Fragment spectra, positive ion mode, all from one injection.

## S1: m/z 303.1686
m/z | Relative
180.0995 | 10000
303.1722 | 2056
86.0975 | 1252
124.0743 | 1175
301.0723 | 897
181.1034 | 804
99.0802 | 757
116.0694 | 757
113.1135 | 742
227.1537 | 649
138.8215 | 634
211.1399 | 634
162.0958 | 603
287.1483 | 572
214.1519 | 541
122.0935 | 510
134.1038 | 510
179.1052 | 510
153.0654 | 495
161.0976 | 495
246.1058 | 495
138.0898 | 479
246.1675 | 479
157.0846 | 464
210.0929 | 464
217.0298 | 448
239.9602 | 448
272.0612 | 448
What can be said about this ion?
C17H23N2O3+; most likely C17H22N2O3 as [M+H]+. No structure assigned. This scan alone may not settle the call. (p = 0.86). RT 184 s.
Peak formulas, by exact mass: 227.1537 C15H19N2+; 180.0995 C10H14NO2+; 179.1052 C11H15O2+; 157.0846 C8H13O3+; 153.0654 C7H9N2O2+; 138.0898 C8H12NO+; 124.0743 C7H10NO+; 116.0694 C5H10NO2+; 99.0802 C6H11O+; 86.0975 C5H12N+

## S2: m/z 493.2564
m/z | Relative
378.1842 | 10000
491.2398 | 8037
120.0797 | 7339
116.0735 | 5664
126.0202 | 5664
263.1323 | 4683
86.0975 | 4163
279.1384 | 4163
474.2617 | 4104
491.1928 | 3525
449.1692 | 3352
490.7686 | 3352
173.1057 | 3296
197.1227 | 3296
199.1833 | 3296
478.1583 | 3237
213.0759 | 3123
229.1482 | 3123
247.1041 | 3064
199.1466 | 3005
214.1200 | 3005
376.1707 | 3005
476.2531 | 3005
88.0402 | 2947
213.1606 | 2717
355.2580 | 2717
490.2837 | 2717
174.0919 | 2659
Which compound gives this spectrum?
By mass alone: 88.0402 C3H6NO2+, 86.0975 C5H12N+. RT 193 s.

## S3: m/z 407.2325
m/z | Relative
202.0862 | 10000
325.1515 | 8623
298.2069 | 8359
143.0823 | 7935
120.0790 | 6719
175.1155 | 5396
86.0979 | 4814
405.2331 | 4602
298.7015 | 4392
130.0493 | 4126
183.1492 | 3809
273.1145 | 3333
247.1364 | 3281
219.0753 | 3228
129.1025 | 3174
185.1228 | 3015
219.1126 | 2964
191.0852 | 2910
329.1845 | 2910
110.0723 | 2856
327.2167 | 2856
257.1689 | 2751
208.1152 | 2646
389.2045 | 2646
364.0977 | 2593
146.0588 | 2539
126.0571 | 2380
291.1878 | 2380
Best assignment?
Ion formula probably C20H31N4O5+. This scan alone may not settle the call. (p = 0.64). RT 186 s.
Peak formulas, by exact mass: 329.1845 C19H25N2O3+; 291.1878 C13H27N2O5+; 247.1364 C9H19N4O4+; 219.1126 C12H15N2O2+; 219.0753 C11H11N2O3+; 202.0862 C12H12NO2+; 191.0852 C15H11+; 183.1492 C10H19N2O+; 146.0588 C9H8NO+; 143.0823 C6H11N2O2+; 130.0493 C5H8NO3+; 129.1025 C6H13N2O+; 120.0790 C8H10N+

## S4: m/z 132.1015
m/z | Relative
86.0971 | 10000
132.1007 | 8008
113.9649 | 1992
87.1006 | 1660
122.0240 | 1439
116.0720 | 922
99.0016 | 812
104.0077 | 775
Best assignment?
[M+H]+ of C6H13NO2; a weak lead is Leucine, CC(C)CC(N)C(=O)O or something close to it. This scan alone may not settle the call. (p = 0.57). RT 181 s.
Structure candidates for C6H13NO2 [M+H]+, most likely first: Leucine, CC(C)CC(N)C(=O)O (57%); Isoleucine, CCC(C)C(N)C(=O)O (6%); something else (37%)
Peak formulas, by exact mass: 132.1007 C6H14NO2+ (precursor); 86.0971 C5H12N+

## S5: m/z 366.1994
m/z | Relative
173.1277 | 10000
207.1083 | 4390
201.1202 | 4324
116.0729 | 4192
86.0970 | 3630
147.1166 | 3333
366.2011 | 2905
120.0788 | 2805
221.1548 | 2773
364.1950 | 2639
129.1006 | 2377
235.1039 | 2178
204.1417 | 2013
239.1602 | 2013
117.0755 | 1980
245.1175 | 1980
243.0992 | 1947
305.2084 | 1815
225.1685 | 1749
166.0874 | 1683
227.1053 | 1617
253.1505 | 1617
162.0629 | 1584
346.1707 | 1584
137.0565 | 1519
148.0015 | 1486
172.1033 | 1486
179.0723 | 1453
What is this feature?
C18H28N3O5+; most likely C18H27N3O5 as [M+H]+. No structure assigned. This scan alone may not settle the call. (p = 0.70). RT 183 s.
Structure candidates for C18H27N3O5 [M+H]+, most likely first: Leu-Ser-Phe, CC(C)CC(N)C(=O)NC(CO)C(=O)NC(Cc1ccccc1)C(=O)O (12%); Ser-Leu-Phe, CC(C)CC(NC(=O)C(N)CO)C(=O)NC(Cc1ccccc1)C(=O)O (10%); Ser-Ile-Phe, CCC(C)C(NC(=O)C(N)CO)C(=O)NC(Cc1ccccc1)C(=O)O (8%); Thr-Val-Phe, CC(C)C(NC(=O)C(N)C(C)O)C(=O)NC(Cc1ccccc1)C(=O)O (6%); CC(C)CC(NC(=O)C(O)CN)C(=O)NC(Cc1ccccc1)C(=O)O (3%); something else (61%)
Peak formulas, by exact mass: 366.2011 C18H28N3O5+ (precursor); 253.1505 C13H21N2O3+; 245.1175 C15H17O3+; 243.0992 C15H15O3+; 235.1039 C12H15N2O3+; 227.1053 C15H15O2+; 201.1202 C9H17N2O3+; 173.1277 C8H17N2O2+; 147.1166 C11H15+; 137.0565 C3H9N2O4+; 129.1006 C6H13N2O+; 120.0788 C8H10N+; 86.0970 C5H12N+

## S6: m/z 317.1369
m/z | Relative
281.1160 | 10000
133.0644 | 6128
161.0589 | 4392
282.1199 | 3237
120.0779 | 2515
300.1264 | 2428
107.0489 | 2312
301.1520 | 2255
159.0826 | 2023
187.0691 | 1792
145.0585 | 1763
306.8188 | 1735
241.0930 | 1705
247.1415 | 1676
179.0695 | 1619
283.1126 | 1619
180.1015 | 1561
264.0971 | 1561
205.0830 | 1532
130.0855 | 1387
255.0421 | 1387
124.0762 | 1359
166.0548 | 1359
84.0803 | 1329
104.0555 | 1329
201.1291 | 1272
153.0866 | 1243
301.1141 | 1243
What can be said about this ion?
Formula candidates: C12H22N4O4P+ (77% of fragment height). Losses from the precursor: 2 H2O to 281.1160. By mass alone: 145.0585 C5H9N2O3+, 124.0762 C7H10NO+, 84.0803 C5H10N+. RT 187 s.

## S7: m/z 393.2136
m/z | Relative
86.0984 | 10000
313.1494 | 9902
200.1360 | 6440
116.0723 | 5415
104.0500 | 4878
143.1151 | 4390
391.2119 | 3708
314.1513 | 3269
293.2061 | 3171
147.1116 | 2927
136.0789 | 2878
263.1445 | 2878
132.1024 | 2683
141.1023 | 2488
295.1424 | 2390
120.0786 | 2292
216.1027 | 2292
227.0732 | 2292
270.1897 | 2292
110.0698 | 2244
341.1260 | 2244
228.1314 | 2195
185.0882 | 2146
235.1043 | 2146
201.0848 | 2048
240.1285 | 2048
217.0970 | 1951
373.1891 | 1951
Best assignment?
Ion formula probably C19H29N4O5+. This scan alone may not settle the call. (p = 0.80). RT 178 s.
Structure candidates for C19H28N4O5 [M+H]+, most likely first: CC(C)CC(NC(=O)C(Cc1ccccc1)NC(=O)CNC(=O)CN)C(=O)O (7%); Asn-Phe-Leu, CC(C)CC(NC(=O)C(Cc1ccccc1)NC(=O)C(N)CC(N)=O)C(=O)O (4%); Asn-Phe-Ile, CCC(C)C(NC(=O)C(Cc1ccccc1)NC(=O)C(N)CC(N)=O)C(=O)O (3%); something else (86%)
Peak formulas, by exact mass: 295.1424 C18H19N2O2+; 228.1314 C10H18N3O3+; 217.0970 C12H13N2O2+; 216.1027 C13H14NO2+; 201.0848 C8H13N2O4+; 200.1360 C9H18N3O2+; 147.1116 C6H15N2O2+; 141.1023 C7H13N2O+; 132.1024 C6H14NO2+; 120.0786 C8H10N+; 110.0698 C5H8N3+; 104.0500 C7H6N+

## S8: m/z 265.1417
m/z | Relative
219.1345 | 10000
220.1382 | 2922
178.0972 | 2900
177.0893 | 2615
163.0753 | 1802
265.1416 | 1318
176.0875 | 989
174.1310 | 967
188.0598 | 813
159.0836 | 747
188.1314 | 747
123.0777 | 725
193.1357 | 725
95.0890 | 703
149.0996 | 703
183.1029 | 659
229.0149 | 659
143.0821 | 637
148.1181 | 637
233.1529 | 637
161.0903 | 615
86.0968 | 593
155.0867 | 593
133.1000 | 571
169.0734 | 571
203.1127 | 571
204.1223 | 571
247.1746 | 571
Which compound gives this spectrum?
C15H21O4+; most likely C15H20O4 as [M+H]+. No structure assigned. This scan alone may not settle the call. (p = 0.76). RT 191 s.
Peak formulas, by exact mass: 265.1416 C15H21O4+ (precursor); 219.1345 C14H19O2+; 177.0893 C11H13O2+; 163.0753 C10H11O2+; 133.1000 C10H13+

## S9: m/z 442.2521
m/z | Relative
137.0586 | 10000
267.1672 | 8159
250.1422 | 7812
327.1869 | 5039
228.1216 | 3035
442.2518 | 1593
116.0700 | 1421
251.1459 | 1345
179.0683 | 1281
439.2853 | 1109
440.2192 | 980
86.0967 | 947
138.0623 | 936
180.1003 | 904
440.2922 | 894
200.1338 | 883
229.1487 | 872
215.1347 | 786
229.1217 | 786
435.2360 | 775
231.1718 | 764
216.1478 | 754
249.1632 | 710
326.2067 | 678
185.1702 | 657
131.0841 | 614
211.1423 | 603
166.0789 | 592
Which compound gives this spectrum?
[M+H]+ of C21H35N3O7; a weak lead is COC(=O)CCC(=O)NC(CC(C)C)C(=O)NC(C(=O)N1CCCC1C(=O)O)C(C)C or something close to it. This scan alone may not settle the call. (p = 0.51). RT 198 s.
Structure candidates for C21H35N3O7 [M+H]+, most likely first: COC(=O)CCC(=O)NC(CC(C)C)C(=O)NC(C(=O)N1CCCC1C(=O)O)C(C)C (9%); CC(C)CC(NC(=O)CCCC(=O)O)C(=O)NC(C(=O)N1CCCC1C(=O)O)C(C)C (in silico) (3%); something else (88%)
Peak formulas, by exact mass: 442.2518 C21H36N3O7+ (precursor); 327.1869 C16H27N2O5+; 326.2067 C16H28N3O4+; 267.1672 C14H23N2O3+; 250.1422 C14H20NO3+; 249.1632 C19H21+; 231.1718 C16H23O+; 229.1217 C15H17O2+; 228.1216 C11H18NO4+; 216.1478 C13H18N3+; 211.1423 C11H19N2O2+; 180.1003 C10H14NO2+; 179.0683 C10H11O3+; 137.0586 C8H9O2+; 131.0841 C10H11+; 116.0700 C5H10NO2+; 86.0967 C5H12N+

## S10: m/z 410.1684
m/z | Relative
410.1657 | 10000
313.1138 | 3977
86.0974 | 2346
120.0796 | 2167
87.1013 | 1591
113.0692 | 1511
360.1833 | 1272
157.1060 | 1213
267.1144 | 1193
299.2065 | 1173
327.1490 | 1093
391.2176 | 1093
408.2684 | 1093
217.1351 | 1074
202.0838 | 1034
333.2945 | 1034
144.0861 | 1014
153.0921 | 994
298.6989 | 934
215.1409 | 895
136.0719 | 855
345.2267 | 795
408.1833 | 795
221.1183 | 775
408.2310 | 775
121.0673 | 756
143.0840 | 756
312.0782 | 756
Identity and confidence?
Ion formula probably C20H25N3NaO5+. Another ion of the same compound would help confirm this. RT 186 s.

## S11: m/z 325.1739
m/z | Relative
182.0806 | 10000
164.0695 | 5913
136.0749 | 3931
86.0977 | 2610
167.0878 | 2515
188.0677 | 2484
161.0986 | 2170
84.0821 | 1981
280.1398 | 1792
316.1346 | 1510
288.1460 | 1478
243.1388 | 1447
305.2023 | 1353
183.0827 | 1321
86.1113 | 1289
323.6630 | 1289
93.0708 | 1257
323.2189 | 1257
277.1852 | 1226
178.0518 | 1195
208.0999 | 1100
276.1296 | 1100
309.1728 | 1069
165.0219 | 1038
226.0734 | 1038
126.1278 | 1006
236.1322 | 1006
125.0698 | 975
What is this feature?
Ion formula probably C16H25N2O5+. Another ion of the same compound would help confirm this. (p = 0.66). RT 179 s.
Peak formulas, by exact mass: 182.0806 C9H12NO3+; 164.0695 C9H10NO2+; 136.0749 C8H10NO+; 126.1278 C8H16N+; 125.0698 C6H9N2O+; 93.0708 C7H9+

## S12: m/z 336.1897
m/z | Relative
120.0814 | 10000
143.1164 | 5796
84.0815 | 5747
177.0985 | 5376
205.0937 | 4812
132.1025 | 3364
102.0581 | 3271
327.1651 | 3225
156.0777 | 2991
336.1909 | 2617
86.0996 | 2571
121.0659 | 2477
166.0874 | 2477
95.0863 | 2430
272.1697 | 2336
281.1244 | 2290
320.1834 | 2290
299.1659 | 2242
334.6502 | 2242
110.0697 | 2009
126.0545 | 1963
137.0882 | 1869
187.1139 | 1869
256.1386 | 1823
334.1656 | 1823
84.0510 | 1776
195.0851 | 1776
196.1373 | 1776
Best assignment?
[M+H]+ of C17H25N3O4; a weak lead is Gly-Leu-Phe, CC(C)CC(NC(=O)CN)C(=O)NC(Cc1ccccc1)C(=O)O or something close to it. This scan alone may not settle the call. (p = 0.51). RT 177 s.
Peak formulas, by exact mass: 336.1909 C17H26N3O4+ (precursor); 205.0937 C11H13N2O2+; 143.1164 C7H15N2O+; 132.1025 C6H14NO2+; 126.0545 C6H8NO2+; 120.0814 C8H10N+; 110.0697 C5H8N3+; 95.0863 C7H11+; 84.0815 C5H10N+

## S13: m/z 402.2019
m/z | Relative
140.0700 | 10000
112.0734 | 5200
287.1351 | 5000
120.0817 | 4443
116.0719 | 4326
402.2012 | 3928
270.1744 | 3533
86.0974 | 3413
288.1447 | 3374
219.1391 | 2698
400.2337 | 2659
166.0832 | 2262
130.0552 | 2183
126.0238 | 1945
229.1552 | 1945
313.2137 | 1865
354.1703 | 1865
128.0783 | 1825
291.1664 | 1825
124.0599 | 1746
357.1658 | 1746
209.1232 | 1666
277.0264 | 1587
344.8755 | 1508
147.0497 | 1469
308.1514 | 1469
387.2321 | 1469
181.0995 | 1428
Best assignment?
C21H28N3O5+; most likely C21H27N3O5 as [M+H]+. No structure assigned. This scan alone may not settle the call. (p = 0.74). RT 197 s.
Structure candidates for C21H27N3O5 [M+H]+, most likely first: COc1ccc2c(c1)cc(C(=O)NC(C(=O)N1CCCC1C(=O)O)C(C)C)n2C (16%); CC(=O)N1CCCC1C(=O)NC(Cc1ccccc1)C(=O)N1CCCC1C(=O)O (in silico) (6%); something else (78%)
Peak formulas, by exact mass: 402.2012 C21H28N3O5+ (precursor); 291.1664 C16H23N2O3+; 287.1351 C16H19N2O3+; 181.0995 C14H13+; 140.0700 C7H10NO2+; 124.0599 C3H10NO4+; 120.0817 C8H10N+; 112.0734 C6H10NO+; 86.0974 C5H12N+

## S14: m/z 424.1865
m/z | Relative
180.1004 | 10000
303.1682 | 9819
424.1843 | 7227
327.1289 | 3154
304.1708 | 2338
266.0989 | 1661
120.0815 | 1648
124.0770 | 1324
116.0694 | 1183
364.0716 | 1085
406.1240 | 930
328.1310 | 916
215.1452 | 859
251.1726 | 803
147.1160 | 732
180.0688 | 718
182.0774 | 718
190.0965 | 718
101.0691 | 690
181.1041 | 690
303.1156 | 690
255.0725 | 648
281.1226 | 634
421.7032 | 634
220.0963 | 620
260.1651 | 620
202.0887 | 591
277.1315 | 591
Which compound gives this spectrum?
By mass alone: 116.0694 C5H10NO2+, 101.0691 C4H9N2O+. RT 195 s.

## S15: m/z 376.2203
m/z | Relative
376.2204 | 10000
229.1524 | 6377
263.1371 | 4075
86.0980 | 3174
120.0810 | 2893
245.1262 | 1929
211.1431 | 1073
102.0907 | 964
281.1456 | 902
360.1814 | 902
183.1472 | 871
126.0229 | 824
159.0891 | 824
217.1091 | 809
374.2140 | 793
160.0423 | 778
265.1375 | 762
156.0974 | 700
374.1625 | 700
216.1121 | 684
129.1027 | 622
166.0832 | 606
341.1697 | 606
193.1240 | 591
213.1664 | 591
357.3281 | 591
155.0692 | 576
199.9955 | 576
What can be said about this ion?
C20H30N3O4+; most likely C20H29N3O4 as [M+H]+. No structure assigned. This scan alone may not settle the call. (p = 0.72). RT 185 s.
Structure candidates for C20H29N3O4 [M+H]+, most likely first: Phe-Pro-Ile, CCC(C)C(NC(=O)C1CCCN1C(=O)C(N)Cc1ccccc1)C(=O)O (10%); Leu-Pro-Phe, CC(C)CC(N)C(=O)N1CCCC1C(=O)NC(Cc1ccccc1)C(=O)O (5%); Ile-Phe-Pro, CCC(C)C(N)C(=O)NC(Cc1ccccc1)C(=O)N1CCCC1C(=O)O (4%); Leu-Phe-Pro, CC(C)CC(N)C(=O)NC(Cc1ccccc1)C(=O)N1CCCC1C(=O)O (4%); something else (77%)
Peak formulas, by exact mass: 376.2204 C20H30N3O4+ (precursor); 281.1456 C14H21N2O4+; 263.1371 C14H19N2O3+; 245.1262 C14H17N2O2+; 229.1524 C11H21N2O3+; 216.1121 C12H14N3O+; 211.1431 C11H19N2O2+; 183.1472 C10H19N2O+; 159.0891 C10H11N2+; 155.0692 C8H11O3+; 129.1027 C6H13N2O+; 120.0810 C8H10N+; 102.0907 C5H12NO+

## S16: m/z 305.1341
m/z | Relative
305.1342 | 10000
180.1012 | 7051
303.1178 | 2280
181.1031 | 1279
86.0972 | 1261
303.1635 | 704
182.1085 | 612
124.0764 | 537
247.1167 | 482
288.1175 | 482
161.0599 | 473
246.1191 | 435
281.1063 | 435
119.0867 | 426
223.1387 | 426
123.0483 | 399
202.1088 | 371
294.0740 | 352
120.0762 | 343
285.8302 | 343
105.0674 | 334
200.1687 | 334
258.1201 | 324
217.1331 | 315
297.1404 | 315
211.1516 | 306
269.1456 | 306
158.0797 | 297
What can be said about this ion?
By mass alone: 124.0764 C7H10NO+, 86.0972 C5H12N+. RT 192 s.

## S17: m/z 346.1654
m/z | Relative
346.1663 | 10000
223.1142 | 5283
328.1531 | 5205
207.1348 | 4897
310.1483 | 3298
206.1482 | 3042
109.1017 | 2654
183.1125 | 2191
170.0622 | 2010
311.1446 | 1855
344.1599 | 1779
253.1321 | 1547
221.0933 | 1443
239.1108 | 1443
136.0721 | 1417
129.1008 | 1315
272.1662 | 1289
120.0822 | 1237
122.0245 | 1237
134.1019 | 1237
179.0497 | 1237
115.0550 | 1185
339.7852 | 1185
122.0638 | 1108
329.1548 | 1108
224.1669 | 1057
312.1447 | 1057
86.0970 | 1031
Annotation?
Ion formula probably C19H24NO5+. Another ion of the same compound would help confirm this. RT 192 s.

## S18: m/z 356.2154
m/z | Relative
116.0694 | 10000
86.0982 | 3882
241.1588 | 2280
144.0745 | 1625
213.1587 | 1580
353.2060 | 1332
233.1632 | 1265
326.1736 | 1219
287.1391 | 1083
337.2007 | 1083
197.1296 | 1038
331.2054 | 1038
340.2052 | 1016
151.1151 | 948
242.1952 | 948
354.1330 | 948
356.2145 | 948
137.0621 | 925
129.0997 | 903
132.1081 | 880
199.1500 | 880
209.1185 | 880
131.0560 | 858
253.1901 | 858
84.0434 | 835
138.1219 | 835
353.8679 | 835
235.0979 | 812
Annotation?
Ion formula probably C17H30N3O5+. This scan alone may not settle the call. (p = 0.77). RT 185 s.
Peak formulas, by exact mass: 356.2145 C17H30N3O5+ (precursor); 253.1901 C14H25N2O2+; 233.1632 C14H21N2O+; 213.1587 C11H21N2O2+; 197.1296 C15H17+; 144.0745 C5H10N3O2+; 129.0997 C6H13N2O+; 116.0694 C5H10NO2+; 84.0434 C4H6NO+

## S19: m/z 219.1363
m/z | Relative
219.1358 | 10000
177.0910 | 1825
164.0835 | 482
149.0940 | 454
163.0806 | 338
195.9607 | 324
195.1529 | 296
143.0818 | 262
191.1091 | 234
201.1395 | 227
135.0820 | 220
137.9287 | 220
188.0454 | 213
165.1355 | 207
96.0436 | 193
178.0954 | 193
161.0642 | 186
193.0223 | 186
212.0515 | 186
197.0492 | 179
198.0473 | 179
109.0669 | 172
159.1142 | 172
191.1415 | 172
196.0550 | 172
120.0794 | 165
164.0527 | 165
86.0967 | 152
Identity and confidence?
The ion is C14H19O2+. This scan alone may not settle the call. RT 190 s.

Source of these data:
Source: Mus musculus
Instrument: maXis
Preparation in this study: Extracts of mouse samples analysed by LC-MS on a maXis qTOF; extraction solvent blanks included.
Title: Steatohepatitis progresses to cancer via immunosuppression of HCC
